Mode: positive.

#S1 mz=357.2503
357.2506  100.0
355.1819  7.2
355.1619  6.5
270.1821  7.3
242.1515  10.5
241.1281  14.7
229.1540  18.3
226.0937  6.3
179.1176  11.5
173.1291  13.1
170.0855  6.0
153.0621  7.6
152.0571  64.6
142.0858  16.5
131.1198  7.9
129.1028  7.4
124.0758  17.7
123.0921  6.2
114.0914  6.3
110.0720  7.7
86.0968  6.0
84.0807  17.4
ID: Low-mass fragments fit 129.1028 C6H13N2O+, 123.0921 C7H11N2+, 86.0968 C5H12N+, 84.0807 C5H10N+. Elutes at 0.2 min.

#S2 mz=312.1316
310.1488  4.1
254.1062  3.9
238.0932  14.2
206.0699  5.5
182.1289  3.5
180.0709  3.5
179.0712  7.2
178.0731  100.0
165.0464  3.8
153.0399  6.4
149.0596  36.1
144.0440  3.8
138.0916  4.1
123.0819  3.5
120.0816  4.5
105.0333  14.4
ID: Unknown. Elutes at 2.7 min.

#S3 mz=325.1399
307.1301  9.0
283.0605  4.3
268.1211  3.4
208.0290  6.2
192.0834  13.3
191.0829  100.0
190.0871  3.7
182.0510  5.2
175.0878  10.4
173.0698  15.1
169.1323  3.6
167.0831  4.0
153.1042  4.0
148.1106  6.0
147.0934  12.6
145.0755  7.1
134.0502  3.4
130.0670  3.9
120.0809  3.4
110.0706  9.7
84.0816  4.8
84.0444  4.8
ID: Ion formula probably C15H21N2O6+. This spectrum alone may not be enough to confirm it. Elutes at 2.8 min.

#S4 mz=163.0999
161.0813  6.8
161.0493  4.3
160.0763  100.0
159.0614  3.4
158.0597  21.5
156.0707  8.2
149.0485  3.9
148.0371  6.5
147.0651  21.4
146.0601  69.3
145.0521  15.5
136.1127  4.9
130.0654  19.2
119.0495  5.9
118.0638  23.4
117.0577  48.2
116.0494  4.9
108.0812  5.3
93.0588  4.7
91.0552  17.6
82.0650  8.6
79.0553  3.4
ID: Neutral losses: C2H6O to 117.0577. Low-mass fragments fit 108.0812 C7H10N+, 91.0552 C7H7+. Elutes at 3.0 min.

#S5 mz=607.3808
607.3802  5.2 C30H51N6O7+ (precursor)
396.2715  7.2
395.2662  27.4 C20H35N4O4+
367.2702  8.5
312.1922  7.9 C15H26N3O4+
297.2008  10.7
296.1973  75.6 C15H26N3O3+
214.1276  18.1
213.1237  100.0 C10H17N2O3+
199.1425  3.7
198.1327  9.2
197.1285  71.8 C10H17N2O2+
171.1508  4.2
170.1373  3.6
169.1338  27.7 C9H17N2O+
116.0699  5.1 C5H10NO2+
ID: Tentatively CC(C)C(NC(=O)C1CCCN1)C(=O)NC(C(=O)NC(C(=O)N1CCCC1C(=O)N1CCCC1C(=O)O)C(C)C)C(C)C or a related isomer (C30H50N6O7, [M+H]+). Elutes at 3.2 min.
Chance of each structure for C30H50N6O7 [M+H]+: CC(C)C(NC(=O)C1CCCN1)C(=O)NC(C(=O)NC(C(=O)N1CCCC1C(=O)N1CCCC1C(=O)O)C(C)C)C(C)C 0.64; CC(C)C(N)C(=O)N1CCCC1C(=O)NC(C(=O)NC(C(=O)N1CCCC1C(=O)N1CCCC1C(=O)O)C(C)C)C(C)C (in silico) 0.04; other 0.32

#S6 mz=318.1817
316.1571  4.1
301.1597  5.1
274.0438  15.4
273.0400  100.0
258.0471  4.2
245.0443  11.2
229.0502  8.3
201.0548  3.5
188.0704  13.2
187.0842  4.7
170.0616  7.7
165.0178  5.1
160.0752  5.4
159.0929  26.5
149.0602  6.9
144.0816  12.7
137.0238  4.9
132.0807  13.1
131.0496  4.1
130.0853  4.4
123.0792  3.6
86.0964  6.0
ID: Ion formula probably C17H24N3O3+. Some main peaks are unassigned, so the spectrum may be mixed. Elutes at 3.2 min.

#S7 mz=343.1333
343.1342  8.1 C15H23N2O5S+ (precursor)
341.1802  8.5
327.0984  6.9
325.1255  8.6
309.0849  5.9
201.0557  9.6 C12H9O3+ (C3H14N2O2S lost)
185.0474  10.7
184.0426  100.0 C8H10NO2S+ (C7H13NO3 lost)
166.0312  9.3 C8H8NOS+ (C7H15NO4 lost)
163.0763  13.1 C10H11O2+ (C5H12N2O3S lost)
156.0447  7.0 C10H6NO+ (C5H17NO4S lost)
146.0615  9.6
140.0702  7.1 C7H10NO2+
131.0870  5.9
126.0548  8.8 C6H8NO2+
125.0792  7.3
124.0763  15.0 C7H10NO+
123.0433  8.7 C7H7O2+
120.0823  7.8
115.0206  9.6 C5H7OS+
107.0459  5.5 C2H7N2O3+
80.0484  7.5
ID: Likely formula C15H22N2O5S ([M+H]+, ion C15H23N2O5S+). Elutes at 3.8 min.

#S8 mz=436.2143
316.1988  6.9
315.1961  23.5 C20H27O3+ (C3H7NO2S lost)
311.1327  5.7
310.1297  18.0
299.1877  6.2
298.1889  25.6
297.1856  100.0 C20H25O2+ (C3H9NO3S lost)
279.1741  38.8 C20H23O+ (C3H11NO4S lost)
269.1902  6.0 C19H25O+ (C4H9NO4S lost)
239.1456  6.4 C14H23OS+ (C9H11NO4 lost)
201.1287  7.3 C14H17O+
183.1191  5.6 C11H19S+
180.1045  5.5 C7H18NO2S+
161.0927  5.9
157.0635  5.7
147.0809  16.0 C10H11O+
145.0643  15.2 C10H9O+
135.0813  9.7 C9H11O+
133.0670  7.1
131.0855  7.6 C10H11+
131.0505  9.5
123.0550  6.5
ID: Ion formula probably C23H34NO5S+. Elutes at 3.8 min.

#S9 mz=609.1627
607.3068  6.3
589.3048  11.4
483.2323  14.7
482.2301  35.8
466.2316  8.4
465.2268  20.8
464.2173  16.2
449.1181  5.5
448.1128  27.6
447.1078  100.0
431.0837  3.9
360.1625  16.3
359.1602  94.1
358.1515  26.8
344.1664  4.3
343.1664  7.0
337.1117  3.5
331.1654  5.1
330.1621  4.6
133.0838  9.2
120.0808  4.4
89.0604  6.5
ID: Ion formula probably C31H29O13+. Some main peaks are unassigned, so the spectrum may be mixed. Elutes at 3.9 min.

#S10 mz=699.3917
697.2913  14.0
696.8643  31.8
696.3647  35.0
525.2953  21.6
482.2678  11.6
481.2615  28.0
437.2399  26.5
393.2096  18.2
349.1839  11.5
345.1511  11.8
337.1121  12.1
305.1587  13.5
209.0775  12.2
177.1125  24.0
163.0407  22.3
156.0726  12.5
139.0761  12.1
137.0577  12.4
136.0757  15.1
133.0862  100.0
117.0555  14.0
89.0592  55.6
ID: Low-mass fragments fit 117.0555 C5H9O3+, 89.0592 C4H9O2+. Elutes at 4.0 min.

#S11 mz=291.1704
167.0897  10.9
166.0867  100.0 C9H12NO2+ (C7H11NO lost)
106.0643  14.8 C7H8N+ (C9H15NO3 lost)
ID: Ion formula probably C16H23N2O3+. Elutes at 4.2 min.

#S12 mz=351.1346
264.0852  5.6
199.1459  5.0
189.0564  5.0
147.1158  5.0
147.0443  100.0 C9H7O2+
143.0874  6.1
131.0842  7.3
119.0472  19.3
114.0673  5.3
111.0809  8.1 C7H11O+
ID: Likely formula C20H18N2O4 ([M+H]+, ion C20H19N2O4+). Elutes at 4.3 min.
Chance of each structure for C20H18N2O4 [M+H]+: O=C(C=Cc1ccc(O)cc1)NC(Cc1c[nH]c2ccccc12)C(=O)O 0.22; other 0.78

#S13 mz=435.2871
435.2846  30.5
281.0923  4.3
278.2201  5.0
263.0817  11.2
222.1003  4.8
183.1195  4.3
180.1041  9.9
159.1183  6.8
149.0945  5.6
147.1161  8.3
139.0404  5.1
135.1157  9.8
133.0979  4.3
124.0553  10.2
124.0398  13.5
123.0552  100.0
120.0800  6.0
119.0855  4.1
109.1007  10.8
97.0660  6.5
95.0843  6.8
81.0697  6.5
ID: Ion formula probably C27H40NaO3+. This ion alone may not settle the call. Some main peaks are unassigned, so the spectrum may be mixed. Elutes at 4.3 min.

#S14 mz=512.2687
457.1963  18.3
340.2698  20.3
339.2704  94.7
322.2638  28.2
321.2586  100.0 C24H33+ (C2H9NO7S lost)
225.1626  18.8 C17H21+
215.1783  17.4 C16H23+
213.1642  20.7 C16H21+
211.1496  28.4 C16H19+
201.1652  21.0 C15H21+
195.0911  19.6
189.1643  17.0 C14H21+
175.1488  16.7 C13H19+
162.1131  88.0 C7H16NO3+
161.1320  33.7 C12H17+
159.1174  47.3 C12H15+
157.1026  27.0
147.1172  26.2 C11H15+
145.1012  54.1 C11H13+
133.1019  39.9 C10H13+
105.0698  17.5 C8H9+
76.0386  22.7 C2H6NO2+
ID: Ion formula probably C26H42NO7S+. Class: Steroids and steroid derivatives. Elutes at 4.9 min.
Chance of each structure for C26H41NO7S [M+H]+: CC(CCC(=O)NCC(=O)O)C1CCC2C3CC=C4CC(OS(=O)(=O)O)CCC4(C)C3CCC12C 0.13; other 0.87

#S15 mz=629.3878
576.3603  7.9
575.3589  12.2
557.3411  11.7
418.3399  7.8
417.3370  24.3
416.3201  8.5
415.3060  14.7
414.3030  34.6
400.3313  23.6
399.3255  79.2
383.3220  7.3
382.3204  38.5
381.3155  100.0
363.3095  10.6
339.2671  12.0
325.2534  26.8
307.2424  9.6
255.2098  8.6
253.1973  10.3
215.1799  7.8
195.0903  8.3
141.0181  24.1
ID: Likely formula C33H56O11 ([M+H]+, ion C33H57O11+). Elutes at 5.0 min.

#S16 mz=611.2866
611.2890  79.1 C33H40N4NaO6+ (precursor)
349.1569  10.3
341.1537  10.4 C24H21O2+
313.1501  12.4
312.1429  29.4
311.1397  100.0
309.1671  7.7
309.1326  8.9
295.1533  10.4
285.1277  12.7 C21H17O+
255.1221  9.3
253.1075  8.4
237.1113  14.7
209.0785  13.0
195.0962  8.2
193.0859  9.0 C11H13O3+
181.0812  14.6 C5H13N2O5+
163.0722  9.1
137.0579  18.0 C6H10NaO2+
123.0798  11.1 C8H11O+
123.0414  28.4 C5H8NaO2+
97.0623  9.0 C4H10NaO+
ID: Ion formula probably C33H40N4NaO6+. This ion alone may not settle the call. Elutes at 6.6 min.

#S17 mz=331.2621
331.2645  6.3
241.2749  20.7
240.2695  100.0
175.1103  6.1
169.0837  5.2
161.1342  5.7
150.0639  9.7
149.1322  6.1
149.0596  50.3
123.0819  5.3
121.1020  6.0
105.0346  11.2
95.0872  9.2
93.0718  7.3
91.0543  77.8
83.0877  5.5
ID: Low-mass fragments fit 149.1322 C11H17+, 121.1020 C9H13+, 91.0543 C7H7+. Elutes at 6.9 min.

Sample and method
Source: Homo sapiens
MS platform: maXis
Preparation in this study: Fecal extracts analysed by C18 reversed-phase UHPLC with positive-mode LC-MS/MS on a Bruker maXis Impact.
Run details: time: post supplementation; treatment: ketone supplementation with ketogenic diet; method: C18 RP-UHPLC, positive mode, Bruker maXis Impact; material: feces
Title: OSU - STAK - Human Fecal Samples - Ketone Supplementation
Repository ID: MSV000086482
